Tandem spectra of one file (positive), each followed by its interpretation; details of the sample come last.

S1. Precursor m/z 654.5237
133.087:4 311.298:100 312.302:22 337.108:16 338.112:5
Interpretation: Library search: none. Candidate ion formulas, none certain: C45H68NO2+, score 0.37; C40H68N3O4+, score 0.12. RT 9.0 min.

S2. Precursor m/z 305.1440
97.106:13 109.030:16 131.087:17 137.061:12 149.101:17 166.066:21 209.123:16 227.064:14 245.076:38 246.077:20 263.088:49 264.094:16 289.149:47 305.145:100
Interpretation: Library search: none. No formula scored well. RT 3.5 min.

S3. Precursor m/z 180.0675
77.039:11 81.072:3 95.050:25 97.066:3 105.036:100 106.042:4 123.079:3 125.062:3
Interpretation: Ion formula C9H10NO3+; adduct and structure open. Some main peaks are unassigned, so the spectrum may be mixed. RT 1.5 min.

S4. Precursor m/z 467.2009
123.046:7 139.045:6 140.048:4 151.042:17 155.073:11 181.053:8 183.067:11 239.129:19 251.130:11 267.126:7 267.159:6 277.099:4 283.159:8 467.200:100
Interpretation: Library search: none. Candidate ion formulas, none certain: C26H31N2O4S+, score 0.09. RT 2.9 min.

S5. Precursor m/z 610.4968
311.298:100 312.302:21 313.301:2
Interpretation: [M+NH4]+ of C32H64O9; a weak lead is CCCCCCCCCCCCCCCCCC(=O)OCCOCCOCCOCCOCCOCCOCCO or something close to it. Likely class: Fatty Acyls. RT 9.0 min.
Chance of each structure for C32H64O9 [M+NH4]+: CCCCCCCCCCCCCCCCCC(=O)OCCOCCOCCOCCOCCOCCOCCO, p=0.58; none of these, p=0.42
Annotated peaks: 311.298 C20H39O2+

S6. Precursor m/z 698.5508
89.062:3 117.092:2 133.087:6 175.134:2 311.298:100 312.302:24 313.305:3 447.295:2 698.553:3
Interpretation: Tentative composition C36H76NO11+. A better scan would help confirm this. RT 9.0 min.
Chance of each structure for C36H72O11 [M+NH4]+: CCCCCCCCCCCCCCCCCC(=O)OCCOCCOCCOCCOCCOCCOCCOCCOCCO, p=0.43; none of these, p=0.57
Annotated peaks: 311.298 C20H39O2+; 133.087 C6H13O3+

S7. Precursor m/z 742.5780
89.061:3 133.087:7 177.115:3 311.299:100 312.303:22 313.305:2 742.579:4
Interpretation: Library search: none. Candidate ion formulas, none certain: C42H81NO7P+, score 0.17. RT 8.9 min.

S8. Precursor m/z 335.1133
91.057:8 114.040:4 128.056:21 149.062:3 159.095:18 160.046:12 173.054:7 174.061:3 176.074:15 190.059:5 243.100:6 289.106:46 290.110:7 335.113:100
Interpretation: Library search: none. No formula scored well. Mass differences fit CH2O2 to 289.106. By mass alone: 173.054 C6H9N2O4+. RT 2.8 min.

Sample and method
Organism or sample type: Homo sapiens
Instrument: maXis
Preparation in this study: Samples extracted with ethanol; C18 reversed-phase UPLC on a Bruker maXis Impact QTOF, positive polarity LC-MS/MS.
Clinical group: healthy late preterm infant
Method: C18 RP-UPLC maXis Impact positive mode
Material: feces
Tags: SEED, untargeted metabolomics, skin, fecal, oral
